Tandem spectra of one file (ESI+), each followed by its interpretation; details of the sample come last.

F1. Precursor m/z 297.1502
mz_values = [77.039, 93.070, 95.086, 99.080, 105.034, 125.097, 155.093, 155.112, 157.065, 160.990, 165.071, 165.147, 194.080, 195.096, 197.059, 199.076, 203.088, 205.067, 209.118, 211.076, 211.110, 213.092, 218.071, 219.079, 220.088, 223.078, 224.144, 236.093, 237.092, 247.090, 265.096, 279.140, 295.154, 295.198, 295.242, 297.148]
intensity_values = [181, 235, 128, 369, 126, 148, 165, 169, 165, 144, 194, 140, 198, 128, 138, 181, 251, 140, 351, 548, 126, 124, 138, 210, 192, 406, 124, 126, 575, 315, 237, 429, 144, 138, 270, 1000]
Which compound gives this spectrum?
Losses from the precursor: H2O to 279.140. By mass alone: 165.071 C13H9+, 125.097 C8H13O+, 95.086 C7H11+, 93.070 C7H9+, 77.039 C6H5+. No confident formula. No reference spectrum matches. It comes off at 3.4 min.

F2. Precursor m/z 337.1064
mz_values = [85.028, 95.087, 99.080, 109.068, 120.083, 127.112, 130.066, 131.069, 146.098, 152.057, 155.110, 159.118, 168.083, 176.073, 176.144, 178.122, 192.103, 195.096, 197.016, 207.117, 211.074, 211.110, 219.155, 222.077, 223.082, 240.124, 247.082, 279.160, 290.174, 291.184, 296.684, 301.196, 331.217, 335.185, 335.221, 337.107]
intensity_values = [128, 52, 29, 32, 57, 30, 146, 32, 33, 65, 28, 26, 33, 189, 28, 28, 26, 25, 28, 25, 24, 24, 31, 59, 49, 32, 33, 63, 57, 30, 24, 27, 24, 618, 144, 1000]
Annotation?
Composition C18H18NaO5+; not identified further. This ion alone may not settle the call. It comes off at 3.4 min.

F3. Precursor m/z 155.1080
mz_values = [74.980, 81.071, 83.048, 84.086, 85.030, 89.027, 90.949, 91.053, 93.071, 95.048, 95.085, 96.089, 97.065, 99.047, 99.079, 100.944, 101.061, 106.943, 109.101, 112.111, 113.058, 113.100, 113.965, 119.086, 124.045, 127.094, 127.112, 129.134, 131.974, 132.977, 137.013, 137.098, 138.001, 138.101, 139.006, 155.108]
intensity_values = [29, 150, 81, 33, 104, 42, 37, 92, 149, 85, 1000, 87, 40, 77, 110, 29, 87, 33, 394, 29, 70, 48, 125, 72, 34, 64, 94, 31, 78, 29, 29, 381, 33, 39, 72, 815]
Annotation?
C9H15O2+; most likely C9H14O2 as [M+H]+. No structure assigned. Likely class: Lactones. This scan alone may not settle the call. Confidence 0.92. It comes off at 3.4 min.
Annotated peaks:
81.071 C6H9+ (C3H6O2 lost)
93.071 C7H9+ (C2H6O2 lost)
95.085 C7H11+ (C2H4O2 lost)
97.065 C6H9O+ (C3H6O lost)
101.061 C5H9O2+ (C4H6 lost)
109.101 C8H13+ (CH2O2 lost)
119.086 C9H11+ (2 H2O lost)
127.112 C8H15O+ (CO lost)
155.108 C9H15O2+ (precursor)
Structure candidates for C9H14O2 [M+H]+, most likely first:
Octahydrocoumarin, trans-(-)-, O=C1CCC2CCCCC2O1 (0.30)
5-pent-1-enyloxolan-2-one, CCCC=CC1CCC(=O)O1 (0.16)
5-(3-methylbut-1-enyl)oxolan-2-one, CC(C)C=CC1CCC(=O)O1 (0.04)
5-(2,2-dimethylcyclopropyl)oxolan-2-one, CC1(C)CC1C1CCC(=O)O1 (0.03)
something else (0.47)

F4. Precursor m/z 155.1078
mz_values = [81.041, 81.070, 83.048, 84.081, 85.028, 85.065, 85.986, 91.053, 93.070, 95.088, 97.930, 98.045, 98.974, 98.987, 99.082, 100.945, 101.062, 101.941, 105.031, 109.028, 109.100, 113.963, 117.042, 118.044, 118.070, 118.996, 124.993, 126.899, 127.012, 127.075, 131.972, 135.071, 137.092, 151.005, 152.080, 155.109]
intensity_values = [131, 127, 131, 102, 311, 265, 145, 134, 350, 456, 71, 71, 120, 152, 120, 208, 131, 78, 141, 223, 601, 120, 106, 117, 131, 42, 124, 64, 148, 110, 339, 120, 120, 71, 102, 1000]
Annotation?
By mass alone: 99.082 C6H11O+, 93.070 C7H9+, 85.065 C5H9O+, 81.070 C6H9+. No confident formula. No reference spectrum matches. It comes off at 3.4 min.

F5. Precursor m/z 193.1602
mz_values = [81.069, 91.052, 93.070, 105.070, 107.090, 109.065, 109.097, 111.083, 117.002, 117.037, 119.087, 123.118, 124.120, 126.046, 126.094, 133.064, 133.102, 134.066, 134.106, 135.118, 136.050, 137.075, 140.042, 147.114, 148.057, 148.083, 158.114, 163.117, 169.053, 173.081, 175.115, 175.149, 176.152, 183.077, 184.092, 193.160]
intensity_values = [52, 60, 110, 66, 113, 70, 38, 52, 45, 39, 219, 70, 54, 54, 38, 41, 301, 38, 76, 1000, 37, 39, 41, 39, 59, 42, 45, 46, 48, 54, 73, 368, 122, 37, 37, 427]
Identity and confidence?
C13H21O+; most likely C13H20O as [M+H]+. No structure assigned. Confidence 0.76. It comes off at 3.4 min.
Annotated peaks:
93.070 C7H9+ (C6H12O lost)
105.070 C8H9+ (C5H12O lost)
109.065 C7H9O+ (C6H12 lost)
119.087 C9H11+ (C4H10O lost)
123.118 C9H15+ (C4H6O lost)
133.102 C10H13+ (C3H8O lost)
135.118 C10H15+ (C3H6O lost)
175.149 C13H19+ (H2O lost)
193.160 C13H21O+ (precursor)
Structure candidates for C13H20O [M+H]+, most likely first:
Ionone, CC(=O)C=CC1C(C)=CCCC1(C)C (0.09)
1-(3-methyl-6-prop-1-en-2-ylcyclohex-2-en-1-yl)propan-2-one, C=C(C)C1CCC(C)=CC1CC(C)=O (0.05)
pseudoionone, CC(=O)C=CC=C(C)CCC=C(C)C (0.04)
something else (0.82)

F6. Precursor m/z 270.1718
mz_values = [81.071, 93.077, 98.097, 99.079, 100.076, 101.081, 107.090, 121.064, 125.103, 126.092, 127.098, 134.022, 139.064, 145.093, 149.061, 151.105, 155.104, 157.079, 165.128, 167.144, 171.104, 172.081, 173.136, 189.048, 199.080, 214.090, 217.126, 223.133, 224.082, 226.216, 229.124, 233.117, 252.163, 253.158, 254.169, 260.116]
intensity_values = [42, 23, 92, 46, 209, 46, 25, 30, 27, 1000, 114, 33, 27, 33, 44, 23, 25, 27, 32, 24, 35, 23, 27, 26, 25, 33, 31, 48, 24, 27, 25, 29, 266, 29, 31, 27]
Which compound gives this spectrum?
C14H24NO4+; most likely C14H23NO4 as [M+H]+. No structure assigned. This scan alone may not settle the call. Confidence 0.72. It comes off at 3.4 min.
Annotated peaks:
81.071 C6H9+ (C8H15NO4 lost)
98.097 C6H12N+ (C8H12O4 lost)
100.076 C5H10NO+ (C9H14O3 lost)
126.092 C7H12NO+ (C7H12O3 lost)
Structure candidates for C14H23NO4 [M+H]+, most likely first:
1-[bis(2-hydroxyethyl)amino]-3-(2-methylphenoxy)propan-2-ol, Cc1ccccc1OCC(O)CN(CCO)CCO (0.11)
something else (0.89)

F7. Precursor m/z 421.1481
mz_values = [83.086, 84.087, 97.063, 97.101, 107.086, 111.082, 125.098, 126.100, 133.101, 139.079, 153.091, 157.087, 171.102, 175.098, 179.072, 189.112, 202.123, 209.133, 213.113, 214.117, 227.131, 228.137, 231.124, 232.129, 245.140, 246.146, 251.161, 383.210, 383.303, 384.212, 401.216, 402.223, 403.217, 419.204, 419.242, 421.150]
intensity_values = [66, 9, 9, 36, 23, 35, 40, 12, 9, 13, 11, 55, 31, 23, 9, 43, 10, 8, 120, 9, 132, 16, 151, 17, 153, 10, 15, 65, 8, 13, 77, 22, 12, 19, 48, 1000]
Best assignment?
Best ion formula, uncertain: C19H26NaO9+. This scan alone may not settle the call. Confidence 0.67. It comes off at 3.4 min.
Annotated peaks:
83.086 C6H11+
97.063 C4H10NaO+
97.101 C7H13+
107.086 C8H11+
111.082 C7H11O+
153.091 C9H13O2+
157.087 C8H13O3+
171.102 C9H15O3+
175.098 C8H15O4+
179.072 C10H11O3+
189.112 C9H17O4+
209.133 C16H17+
213.113 C11H17O4+
231.124 C11H19O5+ (C8H7NaO4 lost)
245.140 C12H21O5+ (C7H5NaO4 lost)
421.150 C19H26NaO9+ (precursor)

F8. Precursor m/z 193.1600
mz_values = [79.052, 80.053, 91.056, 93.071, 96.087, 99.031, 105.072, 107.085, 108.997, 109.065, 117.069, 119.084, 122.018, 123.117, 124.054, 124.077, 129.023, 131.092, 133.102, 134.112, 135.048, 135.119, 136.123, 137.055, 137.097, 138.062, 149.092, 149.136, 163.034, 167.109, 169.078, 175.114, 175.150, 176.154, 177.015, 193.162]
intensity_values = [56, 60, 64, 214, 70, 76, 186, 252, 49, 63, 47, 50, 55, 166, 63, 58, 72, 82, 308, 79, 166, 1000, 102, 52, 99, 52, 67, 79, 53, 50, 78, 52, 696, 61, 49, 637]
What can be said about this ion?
Losses from the precursor: H2O to 175.150. By mass alone: 137.097 C9H13O+, 133.102 C10H13+, 109.065 C7H9O+. No confident formula. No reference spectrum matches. It comes off at 3.4 min.

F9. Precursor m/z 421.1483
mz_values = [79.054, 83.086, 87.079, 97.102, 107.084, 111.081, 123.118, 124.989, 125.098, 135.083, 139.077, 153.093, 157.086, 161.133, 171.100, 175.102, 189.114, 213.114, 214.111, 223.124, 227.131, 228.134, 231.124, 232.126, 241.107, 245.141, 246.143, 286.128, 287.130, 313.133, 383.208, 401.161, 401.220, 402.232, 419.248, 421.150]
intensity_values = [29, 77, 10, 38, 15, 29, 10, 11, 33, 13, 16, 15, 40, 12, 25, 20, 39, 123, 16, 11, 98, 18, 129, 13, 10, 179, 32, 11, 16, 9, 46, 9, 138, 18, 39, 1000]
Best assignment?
Best ion formula, uncertain: C19H26NaO9+. This scan alone may not settle the call. It comes off at 3.4 min.

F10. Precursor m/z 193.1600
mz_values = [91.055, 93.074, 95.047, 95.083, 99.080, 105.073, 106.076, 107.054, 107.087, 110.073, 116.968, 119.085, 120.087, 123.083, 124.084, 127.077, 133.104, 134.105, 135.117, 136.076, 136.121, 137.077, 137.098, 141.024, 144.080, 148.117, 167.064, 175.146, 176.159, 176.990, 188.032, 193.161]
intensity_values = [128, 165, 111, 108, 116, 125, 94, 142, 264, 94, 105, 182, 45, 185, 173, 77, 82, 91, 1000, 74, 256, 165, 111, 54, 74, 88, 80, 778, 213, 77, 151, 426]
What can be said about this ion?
Composition C13H21O+; not identified further. It comes off at 3.5 min.

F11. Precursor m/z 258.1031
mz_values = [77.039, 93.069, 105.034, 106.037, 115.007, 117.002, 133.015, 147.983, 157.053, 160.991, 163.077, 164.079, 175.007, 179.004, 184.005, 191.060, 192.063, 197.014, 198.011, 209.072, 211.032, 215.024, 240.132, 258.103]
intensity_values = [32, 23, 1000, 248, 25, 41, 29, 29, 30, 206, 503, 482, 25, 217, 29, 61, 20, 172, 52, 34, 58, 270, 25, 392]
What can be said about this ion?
Reads as calcium adduct ion (CaC10H20NO4+). Confidence 0.52. It comes off at 3.5 min.

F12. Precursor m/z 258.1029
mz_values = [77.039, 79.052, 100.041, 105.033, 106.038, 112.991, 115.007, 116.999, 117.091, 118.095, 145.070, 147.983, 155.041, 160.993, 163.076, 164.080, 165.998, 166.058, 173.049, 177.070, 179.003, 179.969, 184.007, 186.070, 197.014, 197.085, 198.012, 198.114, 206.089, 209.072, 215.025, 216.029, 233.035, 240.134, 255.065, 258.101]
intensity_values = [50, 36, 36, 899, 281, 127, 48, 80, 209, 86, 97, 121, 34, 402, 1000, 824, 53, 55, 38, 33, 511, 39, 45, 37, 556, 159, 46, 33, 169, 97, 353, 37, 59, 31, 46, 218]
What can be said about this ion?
Reads as calcium adduct ion (CaC10H20NO4+). Confidence 0.52. It comes off at 3.6 min.

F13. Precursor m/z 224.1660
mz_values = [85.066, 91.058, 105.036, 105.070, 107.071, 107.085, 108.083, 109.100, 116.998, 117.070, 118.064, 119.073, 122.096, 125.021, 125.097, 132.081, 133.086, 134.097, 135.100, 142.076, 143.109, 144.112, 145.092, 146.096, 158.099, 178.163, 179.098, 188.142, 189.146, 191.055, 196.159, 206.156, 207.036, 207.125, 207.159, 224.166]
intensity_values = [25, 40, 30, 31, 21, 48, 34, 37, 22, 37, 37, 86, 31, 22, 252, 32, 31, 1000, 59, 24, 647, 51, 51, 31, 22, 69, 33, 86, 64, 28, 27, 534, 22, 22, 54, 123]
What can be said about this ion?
C13H22NO2+; most likely C13H21NO2 as [M+H]+. No structure assigned. This scan alone may not settle the call. Confidence 0.91. It comes off at 3.6 min.
Annotated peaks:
107.085 C8H11+ (C5H11NO2 lost)
125.097 C8H13O+ (C5H9NO lost)
134.097 C9H12N+ (C4H10O2 lost)
206.156 C13H20NO+ (H2O lost)
224.166 C13H22NO2+ (precursor)

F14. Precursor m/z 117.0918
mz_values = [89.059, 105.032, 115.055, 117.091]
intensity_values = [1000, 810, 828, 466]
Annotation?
Best ion formula, uncertain: C6H13O2+. It comes off at 3.6 min.

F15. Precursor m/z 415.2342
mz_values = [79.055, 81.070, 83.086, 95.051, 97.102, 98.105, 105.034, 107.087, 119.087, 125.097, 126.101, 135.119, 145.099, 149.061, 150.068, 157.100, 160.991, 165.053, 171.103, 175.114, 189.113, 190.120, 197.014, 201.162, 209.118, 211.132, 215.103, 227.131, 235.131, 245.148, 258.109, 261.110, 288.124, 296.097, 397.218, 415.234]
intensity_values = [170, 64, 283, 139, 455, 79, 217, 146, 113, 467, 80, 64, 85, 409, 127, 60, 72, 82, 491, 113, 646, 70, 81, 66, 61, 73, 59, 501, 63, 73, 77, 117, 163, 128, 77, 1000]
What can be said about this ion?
Best ion formula, uncertain: C21H35O8+. This scan alone may not settle the call. Confidence 0.77. It comes off at 3.6 min.
Annotated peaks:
79.055 C6H7+
81.070 C6H9+
83.086 C6H11+
97.102 C7H13+
105.034 C7H5O+
119.087 C9H11+
125.097 C8H13O+
149.061 C9H9O2+
150.068 C9H10O2+•
171.103 C9H15O3+
189.113 C9H17O4+
209.118 C12H17O3+
415.234 C21H35O8+ (precursor)

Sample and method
Species: Homo sapiens
Instrument: maXis
Treatment: antibiotic use within <6 months
Material: stool
Extract: 90% EtOH
Clinical group: vaginal birth
Study: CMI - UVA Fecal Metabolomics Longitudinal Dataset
Tags: CMI, GNPS, Fecal, Metabolomics
